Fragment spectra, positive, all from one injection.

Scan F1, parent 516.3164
89.0589:33[C4H9O2+] 133.0849:100[C6H13O3+] 143.0695:13[C7H11O3+] 175.0993:36 177.1119:67[C8H17O4+] 200.1210:12 221.1325:13[C17H17+] 265.1711:14 309.1565:13 309.1982:13
-> Best ion formula, uncertain: C26H46NO9+. Estimated probability 0.56. Eluted at 210 s.

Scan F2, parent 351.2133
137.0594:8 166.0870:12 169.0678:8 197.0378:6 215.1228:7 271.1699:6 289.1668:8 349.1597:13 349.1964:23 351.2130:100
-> Best ion formula, uncertain: C20H31O5+. This scan alone may not settle the call. Eluted at 214 s.

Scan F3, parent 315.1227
87.0480:10 99.0826:13 115.0775:13 123.1180:8 149.0586:100[C9H9O2+ loss of C9H10O3] 231.0757:13 257.0310:10 257.0615:9 267.1568:9 313.2262:10
-> Best ion formula, uncertain: C18H19O5+. Estimated probability 0.63. Eluted at 217 s.
Possible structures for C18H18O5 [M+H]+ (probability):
Diethylene glycol dibenzoate, O=C(OCCOCCOC(=O)c1ccccc1)c1ccccc1 11%
none of these 89%

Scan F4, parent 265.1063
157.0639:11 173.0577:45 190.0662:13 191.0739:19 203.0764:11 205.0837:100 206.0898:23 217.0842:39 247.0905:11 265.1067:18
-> Composition C14H17O5+; not identified further. This scan alone may not settle the call. Some main peaks are unassigned, so the spectrum may be mixed. Eluted at 218 s.

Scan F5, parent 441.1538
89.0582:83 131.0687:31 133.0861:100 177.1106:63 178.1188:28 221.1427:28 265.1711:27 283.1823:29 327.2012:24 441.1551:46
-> Composition C22H26NaO8+; not identified further. This ion alone may not settle the call. Eluted at 220 s.

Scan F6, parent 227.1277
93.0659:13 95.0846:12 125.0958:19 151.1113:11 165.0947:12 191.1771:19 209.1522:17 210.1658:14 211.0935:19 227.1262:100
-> Best ion formula, uncertain: C12H19O4+. Eluted at 222 s.

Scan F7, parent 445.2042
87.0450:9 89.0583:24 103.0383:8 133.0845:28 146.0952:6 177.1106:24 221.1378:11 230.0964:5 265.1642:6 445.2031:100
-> By mass alone: 103.0383 C4H7O3+, 89.0583 C4H9O2+, 87.0450 C4H7O2+. Often a marker: 89.0583 (polyethylene glycol unit); isomers are possible. No confident formula. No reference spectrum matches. Eluted at 223 s.

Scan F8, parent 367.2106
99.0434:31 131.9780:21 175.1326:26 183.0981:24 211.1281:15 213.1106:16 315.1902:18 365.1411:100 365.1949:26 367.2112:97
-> Best ion formula, uncertain: C20H31O6+. This scan alone may not settle the call. Eluted at 223 s.

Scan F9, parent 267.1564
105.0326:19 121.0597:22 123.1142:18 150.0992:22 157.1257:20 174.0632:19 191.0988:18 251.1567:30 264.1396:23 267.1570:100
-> Best ion formula, uncertain: C15H23O4+. This scan alone may not settle the call. Some main peaks are unassigned, so the spectrum may be mixed. Eluted at 226 s.

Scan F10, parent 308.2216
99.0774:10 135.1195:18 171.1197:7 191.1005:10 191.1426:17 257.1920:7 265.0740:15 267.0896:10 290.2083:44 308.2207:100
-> Composition C18H30NO3+; not identified further. This scan alone may not settle the call. Eluted at 227 s.

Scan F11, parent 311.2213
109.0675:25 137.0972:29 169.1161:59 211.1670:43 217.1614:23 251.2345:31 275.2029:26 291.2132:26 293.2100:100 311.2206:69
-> Likely formula C18H30O4 ([M+H]+, ion C18H31O4+). Some main peaks are unassigned, so the spectrum may be mixed. Eluted at 229 s.

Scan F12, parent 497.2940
89.0595:34[C4H9O2+] 103.0380:34[C4H7O3+] 113.0601:25[C6H9O2+] 121.1015:24[C9H13+] 133.0825:29 175.0962:39[C8H15O4+] 177.1104:100[C8H17O4+] 215.1290:45[C11H19O4+] 221.1378:28[C10H21O5+] 479.2850:33[C23H43O10+ loss of H2O]
-> Best ion formula, uncertain: C23H45O11+. Estimated probability 0.58. Eluted at 229 s.
Possible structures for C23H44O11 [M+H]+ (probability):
C#CCOCCOCCOCCOCCOCCOCCOCCOCCOCCOCCO 20%
CC(=O)OCCOCCOCCOCCOCCOCCOCCOCCC(=O)OC(C)(C)C 6%
CC(C)(C)OC(=O)CCOCCOCCOCCOCCOCCOCCOCCOCC=O 4%
COC(=O)CCOCCOCCOCCOCCOCCOCCOCCC(=O)OC(C)(C)C 4%
C=CCOCCOCCOCCOCCOCCOCCOCCOCCOCCOC(C)=O 3%
none of these 63%

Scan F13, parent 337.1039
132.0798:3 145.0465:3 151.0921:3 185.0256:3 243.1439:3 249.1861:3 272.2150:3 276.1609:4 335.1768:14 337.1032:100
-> Best ion formula, uncertain: C18H18NaO5+. This ion alone may not settle the call. Eluted at 230 s.

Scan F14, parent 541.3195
87.0417:16 89.0564:42 117.0888:16 133.0842:100 155.1024:22 177.1128:99[C8H17O4+] 215.1262:62[C11H19O4+] 221.1387:26[C10H21O5+] 259.1631:15 265.1649:15[C12H25O6+]
-> Best ion formula, uncertain: C25H49O12+. Estimated probability 0.62. Eluted at 231 s.
Possible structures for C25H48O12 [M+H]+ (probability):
C#CCOCCOCCOCCOCCOCCOCCOCCOCCOCCOCCOCCO 19%
none of these 81%

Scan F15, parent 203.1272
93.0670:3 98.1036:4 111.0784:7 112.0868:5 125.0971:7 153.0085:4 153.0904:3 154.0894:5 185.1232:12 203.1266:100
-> Composition C10H19O4+; not identified further. This scan alone may not settle the call. Eluted at 232 s.

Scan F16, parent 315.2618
212.2003:100[C13H26NO+ loss of C4H9NO2] 213.2036:11 315.2640:22[C17H35N2O3+ (precursor)]
-> Tentatively 2-[3-(decanoylamino)propyl-dimethylazaniumyl]acetate, CCCCCCCCCC(=O)NCCC[N+](C)(C)CC(=O)[O-] (C17H34N2O3, [M+H]+). Estimated probability 0.68. Eluted at 239 s.
Possible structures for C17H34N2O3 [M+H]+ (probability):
2-[3-(decanoylamino)propyl-dimethylazaniumyl]acetate, CCCCCCCCCC(=O)NCCC[N+](C)(C)CC(=O)[O-] 68%
none of these 32%

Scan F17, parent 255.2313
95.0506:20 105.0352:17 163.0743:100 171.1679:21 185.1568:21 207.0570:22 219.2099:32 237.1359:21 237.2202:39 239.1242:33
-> Likely formula C16H30O2 ([M+H]+, ion C16H31O2+). Some main peaks are unassigned, so the spectrum may be mixed. Eluted at 242 s.

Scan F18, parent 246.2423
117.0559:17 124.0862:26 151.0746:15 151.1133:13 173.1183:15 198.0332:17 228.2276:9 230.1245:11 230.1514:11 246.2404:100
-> Best ion formula, uncertain: C14H32NO2+. Eluted at 248 s.

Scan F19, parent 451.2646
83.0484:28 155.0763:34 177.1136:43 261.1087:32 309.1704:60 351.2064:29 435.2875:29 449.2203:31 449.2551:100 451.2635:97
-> No confident formula. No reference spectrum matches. Eluted at 249 s.

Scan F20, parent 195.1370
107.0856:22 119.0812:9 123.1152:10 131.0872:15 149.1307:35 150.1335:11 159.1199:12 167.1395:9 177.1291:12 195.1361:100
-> Likely formula C12H18O2 ([M+H]+, ion C12H19O2+). Eluted at 250 s.

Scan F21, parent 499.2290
89.0606:34[C4H9O2+] 133.0826:10 177.1044:24 219.1282:10 221.1378:14[C10H21O5+] 261.1083:100[C13H18NaO4+] 262.1133:11 263.1128:10 283.1824:10 497.2344:11
-> Best ion formula, uncertain: C26H36NaO8+. This scan alone may not settle the call. Estimated probability 0.89. Eluted at 250 s.

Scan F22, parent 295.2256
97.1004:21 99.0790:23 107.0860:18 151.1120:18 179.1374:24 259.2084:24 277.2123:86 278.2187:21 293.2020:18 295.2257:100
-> Composition C18H31O3+; not identified further. Eluted at 251 s.

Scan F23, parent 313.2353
97.0640:14[C6H9O+] 113.0914:20 119.0883:22 149.0583:19[C9H9O2+ loss of C9H24O2] 195.1421:19 277.2168:43[C18H29O2+ loss of 2 H2O] 278.2161:21 293.2047:17 295.2280:100[C18H31O3+ loss of H2O] 313.2330:21
-> Best ion formula, uncertain: C18H33O4+. Estimated probability 0.60. Eluted at 251 s.

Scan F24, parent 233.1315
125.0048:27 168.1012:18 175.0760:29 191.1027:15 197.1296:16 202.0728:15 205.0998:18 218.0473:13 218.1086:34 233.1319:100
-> Composition C18H17+; not identified further. This scan alone may not settle the call. Eluted at 251 s.

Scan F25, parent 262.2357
118.0880:2 122.0814:4[C4H12NO3+ loss of C10H20] 179.1042:2 203.0985:1 214.2179:13[C13H28NO+ loss of CH4O2] 215.2341:2 227.1579:2 244.2182:1 260.1065:2 262.2353:100[C14H32NO3+ (precursor)]
-> Composition C14H32NO3+; not identified further. This scan alone may not settle the call. Estimated probability 0.93. Eluted at 252 s.
Possible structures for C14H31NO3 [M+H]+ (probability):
N,N-bis(2-hydroxyethyl)decan-1-amine oxide, CCCCCCCCCC[N+]([O-])(CCO)CCO 14%
none of these 86%

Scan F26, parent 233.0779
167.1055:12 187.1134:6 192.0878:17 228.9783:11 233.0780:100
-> Best ion formula, uncertain: C11H14NaO4+. Eluted at 254 s.

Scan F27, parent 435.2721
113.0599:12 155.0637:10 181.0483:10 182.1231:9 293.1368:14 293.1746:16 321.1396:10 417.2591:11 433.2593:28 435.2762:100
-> Best ion formula, uncertain: C25H39O6+. This scan alone may not settle the call. Eluted at 254 s.

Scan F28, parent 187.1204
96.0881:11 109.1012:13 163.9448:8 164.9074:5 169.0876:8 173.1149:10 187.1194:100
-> Composition C10H16N2Na+; not identified further. This ion alone may not settle the call. Eluted at 256 s.

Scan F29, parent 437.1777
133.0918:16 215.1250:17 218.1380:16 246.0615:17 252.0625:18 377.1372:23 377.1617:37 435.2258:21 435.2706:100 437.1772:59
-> Best ion formula, uncertain: C20H30NaO9+. This scan alone may not settle the call. Some main peaks are unassigned, so the spectrum may be mixed. Eluted at 258 s.

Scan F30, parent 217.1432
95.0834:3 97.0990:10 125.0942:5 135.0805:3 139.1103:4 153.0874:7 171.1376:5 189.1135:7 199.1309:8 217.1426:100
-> Composition C11H21O4+; not identified further. This scan alone may not settle the call. Eluted at 259 s.

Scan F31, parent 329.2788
84.0797:3 123.0791:3 165.0816:4 212.1431:3 226.2161:100[C14H28NO+ loss of C4H9NO2] 227.2160:21 228.2185:3 329.2770:20[C18H37N2O3+ (precursor)]
-> Likely formula C18H36N2O3 ([M+H]+, ion C18H37N2O3+). This scan alone may not settle the call. Estimated probability 0.75. Eluted at 261 s.

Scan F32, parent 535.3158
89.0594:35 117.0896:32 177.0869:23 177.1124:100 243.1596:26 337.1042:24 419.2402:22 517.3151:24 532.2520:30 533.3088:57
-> By mass alone: 89.0594 C4H9O2+. Often a marker: 89.0594 (polyethylene glycol unit); isomers are possible. No confident formula. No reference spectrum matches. Eluted at 261 s.

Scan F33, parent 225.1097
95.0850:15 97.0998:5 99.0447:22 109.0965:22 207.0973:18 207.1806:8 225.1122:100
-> By mass alone: 99.0447 C5H7O2+, 97.0998 C7H13+. No confident formula. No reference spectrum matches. Eluted at 262 s.

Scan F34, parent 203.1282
145.1008:10 175.0980:9 184.1693:12 187.0863:15 189.1124:100[C9H17O4+ loss of CH2]
-> Best ion formula, uncertain: C10H19O4+. Possibly formed in the source. Estimated probability 0.76. Eluted at 263 s.

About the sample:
Organism: Homo sapiens
MS platform: maXis
Preparation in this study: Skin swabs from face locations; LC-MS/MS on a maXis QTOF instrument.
Sample: treatment: Colgate facial cleanser; material: facial skin swab; time: day 1, 4 hours after first use
Dataset: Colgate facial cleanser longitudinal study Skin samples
Tags: Facial cleanser, skin, temporal
MassIVE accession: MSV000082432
